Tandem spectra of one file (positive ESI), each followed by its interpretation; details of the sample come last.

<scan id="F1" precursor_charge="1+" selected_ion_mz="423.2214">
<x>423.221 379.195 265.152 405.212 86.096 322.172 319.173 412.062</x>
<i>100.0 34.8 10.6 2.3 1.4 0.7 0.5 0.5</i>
<annotation>"precursor" "C16H28N4NaO5+ (loss of C2H4O)" "C12H22N2NaO3+" "" "C5H12N+" "" "" ""</annotation>
</scan>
C18H32N4NaO6+; most likely C18H32N4O6 as [M+Na]+. No structure assigned. Elutes at 2.7 min.

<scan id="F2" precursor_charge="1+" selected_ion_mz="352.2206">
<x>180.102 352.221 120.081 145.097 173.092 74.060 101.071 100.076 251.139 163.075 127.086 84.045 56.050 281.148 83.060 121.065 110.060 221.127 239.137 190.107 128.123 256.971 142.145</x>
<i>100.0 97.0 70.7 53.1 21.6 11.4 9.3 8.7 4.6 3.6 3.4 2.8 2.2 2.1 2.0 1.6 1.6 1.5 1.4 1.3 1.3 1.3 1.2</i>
<annotation>"C10H14NO2+" "precursor" "C8H10N+" "C6H13N2O2+" "C7H13N2O3+" "C3H8NO+" "C4H9N2O+" "C5H10NO+" "C13H19N2O3+" "" "" "" "" "" "" "" "" "" "" "" "" "" ""</annotation>
</scan>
C16H31N3NaO4+; most likely C16H31N3O4 as [M+Na]+. No structure assigned. A better scan would help confirm this. Elutes at 2.7 min.

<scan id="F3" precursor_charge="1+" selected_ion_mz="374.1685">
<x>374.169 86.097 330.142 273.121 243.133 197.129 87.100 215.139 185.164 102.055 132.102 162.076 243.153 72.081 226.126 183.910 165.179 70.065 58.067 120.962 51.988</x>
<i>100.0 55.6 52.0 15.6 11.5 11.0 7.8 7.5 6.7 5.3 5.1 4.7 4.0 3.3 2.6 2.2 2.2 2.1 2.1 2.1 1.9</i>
<annotation>"precursor" "C5H12N+" "C15H21N3NaO4+ (loss of C2H4O)" "C13H18N2NaO3+" "C11H19N2O4+" "" "" "C10H19N2O3+" "C10H21N2O+" "C4H8NO2+" "C6H14NO2+" "C6H12NO4+" "" "C4H10N+" "" "" "" "" "" "" ""</annotation>
</scan>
C17H25N3NaO5+; most likely C17H25N3O5 as [M+Na]+. No structure assigned. Likely class: Carboxylic acids and derivatives. A better scan would help confirm this. Elutes at 2.7 min.

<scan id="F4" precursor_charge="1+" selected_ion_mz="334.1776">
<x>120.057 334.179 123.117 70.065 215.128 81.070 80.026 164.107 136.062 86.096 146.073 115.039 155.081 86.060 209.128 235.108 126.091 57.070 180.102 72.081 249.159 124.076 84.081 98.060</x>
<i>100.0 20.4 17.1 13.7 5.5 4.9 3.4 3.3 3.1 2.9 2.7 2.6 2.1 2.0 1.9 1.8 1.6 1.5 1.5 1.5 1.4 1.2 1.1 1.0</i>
<annotation>"C5H11ClN+" "precursor" "C9H15+" "C4H8N+" "C11H19O4+" "C6H9+" "" "" "" "" "" "" "" "" "" "" "" "" "" "" "" "" "" ""</annotation>
</scan>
C16H29ClNO4+; most likely C16H28ClNO4 as [M+H]+. No structure assigned. Elutes at 2.7 min.
Ranked candidates for C16H28ClNO4 [M+H]+: CC1(C)CC(OC(=O)CCCC(=O)O)CC(C)(C)N1CCCl (in silico) 0.14; something else 0.86

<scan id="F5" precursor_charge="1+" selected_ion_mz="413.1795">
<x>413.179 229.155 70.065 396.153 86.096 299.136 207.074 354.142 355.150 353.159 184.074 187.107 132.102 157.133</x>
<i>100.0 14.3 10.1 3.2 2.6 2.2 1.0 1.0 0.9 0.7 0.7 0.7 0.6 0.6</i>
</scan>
Precursor loses NH3 to 396.153. Candidate ion formulas, none certain: C19H26N4NaO5+ (score 0.58, explains 92%). If right, neutral C19H26N4O5, [M+Na]+. Assuming C19H26N4NaO5+: main product ions: 396.153 C19H23N3NaO5+, 354.142 C17H21N3NaO4+, 353.159 C17H22N4NaO3+, 299.136 C15H20N2NaO3+, 229.155 C11H21N2O3+, 207.074 C8H12N2NaO3+, 187.107 C8H15N2O3+, 157.133 C8H17N2O+, 132.102 C6H14NO2+, 86.096 C5H12N+, 70.065 C4H8N+. Elutes at 2.8 min.

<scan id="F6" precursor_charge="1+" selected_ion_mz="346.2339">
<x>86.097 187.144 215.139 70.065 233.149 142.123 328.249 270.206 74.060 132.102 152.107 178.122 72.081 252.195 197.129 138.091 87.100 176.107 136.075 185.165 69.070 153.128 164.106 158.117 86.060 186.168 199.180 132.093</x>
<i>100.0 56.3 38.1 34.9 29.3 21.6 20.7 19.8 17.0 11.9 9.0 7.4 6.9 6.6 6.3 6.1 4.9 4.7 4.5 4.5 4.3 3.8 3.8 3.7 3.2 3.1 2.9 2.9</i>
<annotation>"C5H12N+" "C9H19N2O2+" "C10H19N2O3+" "C4H8N+" "C10H21N2O4+" "C8H16NO+" "" "C15H28NO3+ (loss of CH4N2O2)" "C3H8NO+" "C6H14NO2+" "C9H14NO+" "C11H16NO+" "C4H10N+" "C15H26NO2+ (loss of CH6N2O3)" "C10H17N2O2+" "C8H12NO+" "" "C11H14NO+" "C8H10NO+" "C10H21N2O+" "C5H9+" "" "" "" "" "" "" ""</annotation>
</scan>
Tentatively Thr-Leu-Ile, CCC(C)C(NC(=O)C(CC(C)C)NC(=O)C(N)C(C)O)C(=O)O or a related isomer (C16H31N3O5, [M+H]+). Likely class: Polypeptides. Elutes at 2.8 min.
Ranked candidates for C16H31N3O5 [M+H]+: Thr-Ile-Ile, CCC(C)C(NC(=O)C(NC(=O)C(N)C(C)O)C(C)CC)C(=O)O 0.13; Thr-Ile-Leu, CCC(C)C(NC(=O)C(N)C(C)O)C(=O)NC(CC(C)C)C(=O)O 0.07; Thr-Leu-Ile, CCC(C)C(NC(=O)C(CC(C)C)NC(=O)C(N)C(C)O)C(=O)O 0.05; something else 0.75

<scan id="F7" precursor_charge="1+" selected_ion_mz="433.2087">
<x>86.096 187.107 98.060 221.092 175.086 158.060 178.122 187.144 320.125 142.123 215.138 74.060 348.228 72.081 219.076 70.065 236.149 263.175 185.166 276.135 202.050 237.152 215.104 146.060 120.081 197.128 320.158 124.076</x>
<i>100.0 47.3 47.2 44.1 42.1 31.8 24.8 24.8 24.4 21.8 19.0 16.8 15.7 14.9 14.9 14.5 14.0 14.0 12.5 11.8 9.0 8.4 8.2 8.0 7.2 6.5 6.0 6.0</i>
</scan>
Low-mass fragments fit 142.123 C8H16NO+, 124.076 C7H10NO+, 120.081 C8H10N+, 98.060 C5H8NO+, 86.096 C5H12N+, 74.060 C3H8NO+, 72.081 C4H10N+, 70.065 C4H8N+. Commonly read as 86.096 (leucine or isoleucine immonium), though other structures fit. Candidate ion formulas, none certain: C21H29N4O6+ (score 0.09, explains 88%). Elutes at 2.8 min.

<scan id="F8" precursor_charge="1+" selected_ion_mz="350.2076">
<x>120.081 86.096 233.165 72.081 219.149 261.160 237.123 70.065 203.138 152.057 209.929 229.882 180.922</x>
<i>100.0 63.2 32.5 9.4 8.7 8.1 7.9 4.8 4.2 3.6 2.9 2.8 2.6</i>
<annotation>"C8H10N+" "C5H12N+" "C14H21N2O+" "C4H10N+" "C13H19N2O+" "C15H21N2O2+ (loss of C3H7NO2)" "C12H17N2O3+" "C4H8N+" "C9H19N2O3+" "" "" "" ""</annotation>
</scan>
Tentatively Phe-Ile-Ala, CCC(C)C(NC(=O)C(N)Cc1ccccc1)C(=O)NC(C)C(=O)O or a related isomer (C18H27N3O4, [M+H]+). Likely class: Polypeptides. Elutes at 2.8 min.
Ranked candidates for C18H27N3O4 [M+H]+: Phe-Ile-Ala, CCC(C)C(NC(=O)C(N)Cc1ccccc1)C(=O)NC(C)C(=O)O 0.06; Leu-Phe-Ala, CC(C)CC(N)C(=O)NC(Cc1ccccc1)C(=O)NC(C)C(=O)O 0.06; Ile-Phe-Ala, CCC(C)C(N)C(=O)NC(Cc1ccccc1)C(=O)NC(C)C(=O)O 0.04; Phe-Ala-Ile, CCC(C)C(NC(=O)C(C)NC(=O)C(N)Cc1ccccc1)C(=O)O 0.03; something else 0.81

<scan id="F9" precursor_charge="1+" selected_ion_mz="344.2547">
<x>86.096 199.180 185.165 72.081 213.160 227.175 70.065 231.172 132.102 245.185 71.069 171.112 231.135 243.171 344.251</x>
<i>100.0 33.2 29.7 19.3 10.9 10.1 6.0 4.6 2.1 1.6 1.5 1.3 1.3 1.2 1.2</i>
<annotation>"C5H12N+" "C11H23N2O+" "C10H21N2O+" "C4H10N+" "C11H21N2O2+" "C12H23N2O2+" "C4H8N+" "" "" "" "" "" "" "" "precursor"</annotation>
</scan>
Tentatively Val-Leu-Ile, CCC(C)C(NC(=O)C(CC(C)C)NC(=O)C(N)C(C)C)C(=O)O or a related isomer (C17H33N3O4, [M+H]+). Likely class: Polypeptides. Elutes at 2.8 min.

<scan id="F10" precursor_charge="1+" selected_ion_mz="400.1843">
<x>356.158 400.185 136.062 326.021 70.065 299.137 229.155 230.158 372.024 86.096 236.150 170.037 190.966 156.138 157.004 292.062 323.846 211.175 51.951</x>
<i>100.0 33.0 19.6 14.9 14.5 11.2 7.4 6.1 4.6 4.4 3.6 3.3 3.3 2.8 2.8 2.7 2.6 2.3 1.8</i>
<annotation>"C17H23N3NaO4+ (loss of C2H4O)" "precursor" "" "" "C4H8N+" "C15H20N2NaO3+" "C11H21N2O3+" "" "" "C5H12N+" "" "" "" "" "" "" "" "" ""</annotation>
</scan>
Tentative composition C19H27N3NaO5+. Elutes at 2.9 min.

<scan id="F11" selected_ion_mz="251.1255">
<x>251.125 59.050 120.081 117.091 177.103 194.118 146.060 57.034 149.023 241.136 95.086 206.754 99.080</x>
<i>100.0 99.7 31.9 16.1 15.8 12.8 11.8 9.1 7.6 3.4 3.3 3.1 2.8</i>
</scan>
Low-mass fragments fit 120.081 C8H10N+, 117.091 C6H13O2+, 59.050 C3H7O+, 57.034 C3H5O+. Commonly read as 120.081 (phenylalanine immonium), though other structures fit. Elutes at 2.9 min.

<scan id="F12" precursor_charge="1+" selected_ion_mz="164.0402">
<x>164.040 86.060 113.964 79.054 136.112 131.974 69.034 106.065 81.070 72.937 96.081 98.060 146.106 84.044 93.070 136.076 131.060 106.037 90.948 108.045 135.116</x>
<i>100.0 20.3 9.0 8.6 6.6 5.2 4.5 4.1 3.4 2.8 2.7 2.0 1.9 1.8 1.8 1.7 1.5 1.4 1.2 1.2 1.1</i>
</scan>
Low-mass fragments fit 131.060 C8H7N2+. Elutes at 3.0 min.

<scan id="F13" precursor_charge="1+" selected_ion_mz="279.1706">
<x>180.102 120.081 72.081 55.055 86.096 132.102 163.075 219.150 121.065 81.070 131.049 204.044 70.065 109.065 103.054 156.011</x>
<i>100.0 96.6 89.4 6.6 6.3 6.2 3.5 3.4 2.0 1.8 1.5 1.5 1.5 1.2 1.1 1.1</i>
<annotation>"C10H14NO2+ (loss of C5H9NO)" "C8H10N+" "C4H10N+" "C4H7+" "C5H12N+" "C6H14NO2+" "" "" "" "" "" "" "" "" "" ""</annotation>
</scan>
Tentatively COC(=O)C(Cc1ccccc1)NC(=O)C(N)C(C)C or a related isomer (C15H22N2O3, [M+H]+). Likely class: Carboxylic acids and derivatives. Elutes at 3.0 min.
Ranked candidates for C15H22N2O3 [M+H]+: COC(=O)C(Cc1ccccc1)NC(=O)C(N)C(C)C 0.59; methyl 2-(2-aminopentanoylamino)-3-phenylpropanoate, CCCC(N)C(=O)NC(Cc1ccccc1)C(=O)OC 0.08; something else 0.33

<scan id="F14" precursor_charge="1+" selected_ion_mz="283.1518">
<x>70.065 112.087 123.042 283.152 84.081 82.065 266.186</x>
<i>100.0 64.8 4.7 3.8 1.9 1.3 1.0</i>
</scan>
Low-mass fragments fit 112.087 C5H10N3+, 70.065 C4H8N+. Commonly read as 70.065 (proline immonium), though other structures fit. Candidate ion formulas, none certain: C11H19N6O3+ (score 0.11, explains 96%). Elutes at 3.0 min.

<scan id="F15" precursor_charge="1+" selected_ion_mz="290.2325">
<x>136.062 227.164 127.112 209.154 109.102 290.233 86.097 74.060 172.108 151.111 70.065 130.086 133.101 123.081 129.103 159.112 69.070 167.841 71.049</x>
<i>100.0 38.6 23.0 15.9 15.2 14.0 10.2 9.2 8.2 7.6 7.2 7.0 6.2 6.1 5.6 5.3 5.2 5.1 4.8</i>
<annotation>"" "C13H23O3+ (loss of C2H9NO)" "C8H15O+" "C13H21O2+ (loss of C2H11NO2)" "C8H13+" "precursor" "" "" "" "C10H15O+" "" "" "" "C8H11O+" "" "" "C5H9+" "" "C4H7O+"</annotation>
</scan>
Tentative composition C15H32NO4+. Elutes at 3.0 min.

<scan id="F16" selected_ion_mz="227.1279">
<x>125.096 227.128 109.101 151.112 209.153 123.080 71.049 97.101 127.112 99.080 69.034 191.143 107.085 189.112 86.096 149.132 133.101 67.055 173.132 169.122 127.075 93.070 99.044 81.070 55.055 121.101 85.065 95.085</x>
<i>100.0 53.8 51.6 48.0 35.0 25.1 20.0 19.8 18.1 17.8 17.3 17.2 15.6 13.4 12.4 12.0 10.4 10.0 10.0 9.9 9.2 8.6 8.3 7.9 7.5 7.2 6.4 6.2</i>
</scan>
Low-mass fragments fit 173.132 C13H17+, 169.122 C10H17O2+, 151.112 C10H15O+, 149.132 C11H17+, 127.112 C8H15O+, 127.075 C7H11O2+, 125.096 C8H13O+, 123.080 C8H11O+, 109.101 C8H13+, 107.085 C8H11+, 99.080 C6H11O+, 99.044 C5H7O2+, 97.101 C7H13+, 95.085 C7H11+, 93.070 C7H9+, 86.096 C5H12N+, 85.065 C5H9O+, 81.070 C6H9+, 71.049 C4H7O+, 69.034 C4H5O+, 67.055 C5H7+. Elutes at 3.0 min.

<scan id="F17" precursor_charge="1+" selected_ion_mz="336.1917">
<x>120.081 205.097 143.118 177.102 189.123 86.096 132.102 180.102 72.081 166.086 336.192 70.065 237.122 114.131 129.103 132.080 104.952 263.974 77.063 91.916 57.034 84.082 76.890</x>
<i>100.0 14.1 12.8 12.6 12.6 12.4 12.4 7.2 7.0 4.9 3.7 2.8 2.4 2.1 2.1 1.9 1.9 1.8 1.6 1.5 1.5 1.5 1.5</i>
<annotation>"C8H10N+" "C11H13N2O2+" "C7H15N2O+" "C10H13N2O+" "C8H17N2O3+" "C5H12N+" "C6H14NO2+" "C10H14NO2+" "C4H10N+" "C9H12NO2+" "precursor" "" "" "" "" "" "" "" "" "" "" "" ""</annotation>
</scan>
Tentatively Gly-Leu-Phe, CC(C)CC(NC(=O)CN)C(=O)NC(Cc1ccccc1)C(=O)O or a related isomer (C17H25N3O4, [M+H]+). Elutes at 3.0 min.
Ranked candidates for C17H25N3O4 [M+H]+: Gly-Leu-Phe, CC(C)CC(NC(=O)CN)C(=O)NC(Cc1ccccc1)C(=O)O 0.29; Gly-Phe-Leu, CC(C)CC(NC(=O)C(Cc1ccccc1)NC(=O)CN)C(=O)O 0.05; Gly-Phe-Ile, CCC(C)C(NC(=O)C(Cc1ccccc1)NC(=O)CN)C(=O)O 0.05; Gly-Ile-Phe, CCC(C)C(NC(=O)CN)C(=O)NC(Cc1ccccc1)C(=O)O 0.05; something else 0.56

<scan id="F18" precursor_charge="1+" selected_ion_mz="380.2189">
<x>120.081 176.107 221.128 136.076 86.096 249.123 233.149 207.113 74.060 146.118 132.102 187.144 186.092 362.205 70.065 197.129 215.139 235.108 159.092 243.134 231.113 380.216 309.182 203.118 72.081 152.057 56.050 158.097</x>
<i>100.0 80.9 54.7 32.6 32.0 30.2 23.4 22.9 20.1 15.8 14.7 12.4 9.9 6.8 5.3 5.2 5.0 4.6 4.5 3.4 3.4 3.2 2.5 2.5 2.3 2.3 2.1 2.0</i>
<annotation>"C8H10N+" "C11H14NO+" "C12H17N2O2+" "C8H10NO+" "C5H12N+" "C13H17N2O3+" "C10H21N2O4+" "C11H15N2O2+" "C3H8NO+" "C7H16NO2+" "C6H14NO2+" "C9H19N2O2+" "C12H12NO+" "" "C4H8N+" "C10H17N2O2+" "C10H19N2O3+" "C12H15N2O3+" "C10H11N2+" "" "" "precursor" "" "" "" "" "" ""</annotation>
</scan>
Tentatively Phe-Leu-Thr, CC(C)CC(NC(=O)C(N)Cc1ccccc1)C(=O)NC(C(=O)O)C(C)O or a related isomer (C19H29N3O5, [M+H]+). Elutes at 3.1 min.

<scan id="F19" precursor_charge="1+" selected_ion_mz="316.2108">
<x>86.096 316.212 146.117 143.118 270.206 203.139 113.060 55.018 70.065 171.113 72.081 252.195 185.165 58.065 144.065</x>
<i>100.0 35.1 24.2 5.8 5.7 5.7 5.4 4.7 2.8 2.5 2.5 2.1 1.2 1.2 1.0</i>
<annotation>"C5H12N+" "precursor" "C7H16NO2+" "" "C15H28NO3+ (loss of CH2O2)" "" "C6H9O2+" "C3H3O+" "" "" "" "" "" "" ""</annotation>
</scan>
Tentative composition C16H30NO5+. A better scan would help confirm this. Elutes at 3.1 min.
Ranked candidates for C16H29NO5 [M+H]+: CC(C)CC(NC(=O)CCCCCCCCC(=O)O)C(=O)O (in silico) 0.07; CCC(C)C(NC(=O)CCCCCCCCC(=O)O)C(=O)O (in silico) 0.04; something else 0.89

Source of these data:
Source given for the study: environmental samples
Acquired on: Q Exactive
Preparation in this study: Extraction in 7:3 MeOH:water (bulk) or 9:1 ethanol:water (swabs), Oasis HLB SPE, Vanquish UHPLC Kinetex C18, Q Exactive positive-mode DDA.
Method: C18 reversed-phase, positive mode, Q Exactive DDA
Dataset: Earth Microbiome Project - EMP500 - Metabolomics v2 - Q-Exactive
